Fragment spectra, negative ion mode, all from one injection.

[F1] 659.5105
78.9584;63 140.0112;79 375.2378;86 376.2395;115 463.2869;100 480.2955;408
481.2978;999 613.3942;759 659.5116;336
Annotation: Tentative composition C36H72N2O6P-. Much of the strong signal is not assigned to this ion. The spectrum may be mixed. RT 397 s. Collision energy 35.

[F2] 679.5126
99.0083;294[C4H3O3-] 113.0238;902[C5H5O3-] 343.3614;237 427.0479;291 448.9603;252 612.2548;240
679.5161;999[precursor]
Annotation: Tentative composition C40H71O8-. RT 398 s. Collision energy 35.

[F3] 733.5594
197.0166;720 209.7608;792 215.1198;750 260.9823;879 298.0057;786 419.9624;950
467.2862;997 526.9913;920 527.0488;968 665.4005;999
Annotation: Tentative composition C44H77O8-. This scan alone may not settle the call. Much of the strong signal is not assigned to this ion. RT 398 s. Collision energy 35.

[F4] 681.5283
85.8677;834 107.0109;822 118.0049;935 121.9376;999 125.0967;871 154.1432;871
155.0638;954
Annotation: Composition C40H73O8-; not identified further. This scan alone may not settle the call. Much of the strong signal is not assigned to this ion. RT 387 s. Collision energy 35.

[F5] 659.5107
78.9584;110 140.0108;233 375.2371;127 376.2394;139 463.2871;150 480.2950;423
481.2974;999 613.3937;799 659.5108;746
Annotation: Tentative composition C36H72N2O6P-. Much of the strong signal is not assigned to this ion. The spectrum may be mixed. RT 390 s. Collision energy 35.

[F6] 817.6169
112.9849;23 116.0153;18 154.8280;26 179.1064;66[C11H15O2-] 181.1224;59[C11H17O2-] 181.9688;27
197.1168;108[C11H17O3-] 205.0117;23 224.7650;28 225.1122;81[C12H17O4-] 253.2155;65[C16H29O2-] 255.2313;125[C16H31O2-]
259.7563;27 261.2983;24 281.2467;174[C18H33O2-] 484.8375;38 553.3715;39[C31H53O8-] 555.3867;35[C31H55O8-]
579.3867;33[C33H55O8-] 817.6160;999[precursor]
Annotation: Likely formula C49H86O9 ([M-H]-, ion C49H85O9-). RT 396 s. Collision energy 35.

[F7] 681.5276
86.9953;265 95.0422;343 125.0964;999[C8H13O-] 187.0967;507[C9H15O4-] 211.9888;301 227.1999;650[C14H27O2-]
257.8150;300 289.0568;295 414.6668;295 471.3297;779[C26H47O7-] 475.0915;307 499.3641;385[C28H51O7- (loss of C12H22O)]
574.4924;285 681.5286;489[precursor]
Annotation: Tentative composition C40H73O8-. RT 391 s. Collision energy 35.

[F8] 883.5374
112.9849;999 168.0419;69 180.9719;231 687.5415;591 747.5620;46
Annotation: Tentative composition C47H80O13P-. This scan alone may not settle the call. Much of the strong signal is not assigned to this ion. RT 389 s. Collision energy 35.

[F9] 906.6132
110.0207;86 122.0589;85 125.0056;97 139.1692;117 144.1328;102 175.9043;133
193.0667;129[C14H9O-] 237.7697;122 242.8895;106 366.4190;128 381.8554;134 445.2328;136[C29H33O4-]
467.6863;139 559.7993;155 860.6057;999[C46H86NO13- (loss of CH2O2)]
Annotation: Tentative composition C47H88NO15-. This scan alone may not settle the call. RT 389 s. Collision energy 35.

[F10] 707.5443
82.9750;65 125.0973;999[C8H13O-] 141.9061;75 187.0976;213[C9H15O4-] 187.7719;64 199.1702;109[C12H23O2-]
243.1231;108[C12H19O5-] 253.2179;133[C16H29O2-] 255.2332;77[C16H31O2-] 261.1349;85[C12H21O6-] 281.2491;344[C18H33O2-] 331.9241;72
349.8491;73 432.0261;75 443.3027;293[C24H43O7-] 464.4893;71 471.3343;85[C26H47O7-] 497.3491;82[C28H49O7-]
525.3829;245 570.9399;77 707.5493;869[precursor]
Annotation: Tentative composition C42H75O8-. RT 387 s. Collision energy 35.

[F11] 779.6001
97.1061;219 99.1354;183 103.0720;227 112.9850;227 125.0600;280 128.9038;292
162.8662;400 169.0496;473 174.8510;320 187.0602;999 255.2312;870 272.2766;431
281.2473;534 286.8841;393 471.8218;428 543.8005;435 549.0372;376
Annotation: Tentative composition C46H83O9-. This scan alone may not settle the call. Much of the strong signal is not assigned to this ion. RT 397 s. Collision energy 35.

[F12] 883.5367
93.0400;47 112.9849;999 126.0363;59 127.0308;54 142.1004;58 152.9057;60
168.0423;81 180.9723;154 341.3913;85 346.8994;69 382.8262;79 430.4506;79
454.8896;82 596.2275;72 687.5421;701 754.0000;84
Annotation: Tentative composition C47H80O13P-. This scan alone may not settle the call. Much of the strong signal is not assigned to this ion. RT 392 s. Collision energy 35.

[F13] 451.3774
74.9431;194 166.1711;198 172.1119;203 181.0860;999[C10H13O3-] 232.1863;230 247.8285;226
326.7096;215 451.3775;809[precursor]
Annotation: Tentative composition C28H51O4-. This scan alone may not settle the call. The spectrum may be mixed. RT 396 s. Collision energy 35.

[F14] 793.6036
135.9207;43 149.0091;42[C4H5O6-] 155.1069;55[C9H15O2-] 157.8457;50 168.1135;68 186.1238;70
382.9685;52 490.4355;299[C28H61NO3P-] 508.4462;233[C28H63NO4P-] 538.4571;138[C29H65NO5P-] 586.4684;71 680.8030;54
747.5980;999[C41H84N2O7P- (loss of CH2O2)] 793.6146;360
Annotation: Tentative composition C42H86N2O9P-. This scan alone may not settle the call. RT 397 s. Collision energy 35.

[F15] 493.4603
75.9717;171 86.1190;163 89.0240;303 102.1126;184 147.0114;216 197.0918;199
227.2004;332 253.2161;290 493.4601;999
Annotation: Tentative composition C32H61O3-. This scan alone may not settle the call. The spectrum may be mixed. RT 389 s. Collision energy 35.

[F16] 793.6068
130.0865;71[C6H12NO2-] 168.1130;79 186.1235;42 338.3408;70[C22H44NO-] 407.3631;50 425.2733;59
490.4356;375[C28H61NO3P-] 508.4462;316[C28H63NO4P-] 538.4572;144[C29H65NO5P-] 747.5970;999[C41H84N2O7P- (loss of CH2O2)] 793.6028;72[precursor]
Annotation: Tentatively the lipid SM 36:0;O3 (C41H85N2O7P, [M+HCOO]-). This scan alone may not settle the call. RT 390 s. Collision energy 35.

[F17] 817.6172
112.9848;109 123.0806;13[C8H11O-] 125.0962;15[C8H13O-] 151.1119;25[C10H15O-] 161.0960;33[C11H13O-] 163.1122;13[C11H15O-]
179.1065;113[C11H15O2-] 181.1224;42[C11H17O2-] 197.1170;165[C11H17O3-] 225.1115;33[C12H17O4-] 237.2215;41[C16H29O-] 241.1060;17[C12H17O5-]
243.1223;27[C12H19O5-] 246.0126;11 253.2155;34[C16H29O2-] 255.2312;192[C16H31O2-] 281.2468;229[C18H33O2-] 317.1593;11[C15H25O7-]
351.9986;14 399.2849;13 474.0117;12 479.5240;13 553.3718;103[C31H53O8-] 579.3876;48[C33H55O8-]
581.4037;45[C33H57O8-] 671.7598;14 689.5485;66 817.6163;999[precursor]
Annotation: Tentative composition C49H85O9-. RT 390 s. Collision energy 35.

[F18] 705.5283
93.8815;163 113.0245;999[C5H5O3-] 113.0438;174 427.3611;186 469.3177;248[C26H45O7-] 678.4501;182
705.5305;307[precursor]
Annotation: Tentative composition C42H73O8-. RT 396 s. Collision energy 35.

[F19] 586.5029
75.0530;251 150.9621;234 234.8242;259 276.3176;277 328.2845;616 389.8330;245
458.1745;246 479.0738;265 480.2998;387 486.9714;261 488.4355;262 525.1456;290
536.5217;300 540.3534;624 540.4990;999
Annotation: Composition C34H68NO6-; not identified further. This scan alone may not settle the call. Much of the strong signal is not assigned to this ion. RT 388 s. Collision energy 35.

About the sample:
MS platform: Obitrap ID-X Tribrid
Run details: method: HILIC, negative ESI, metabolomics; run type: pooled QC; material: Bone
Data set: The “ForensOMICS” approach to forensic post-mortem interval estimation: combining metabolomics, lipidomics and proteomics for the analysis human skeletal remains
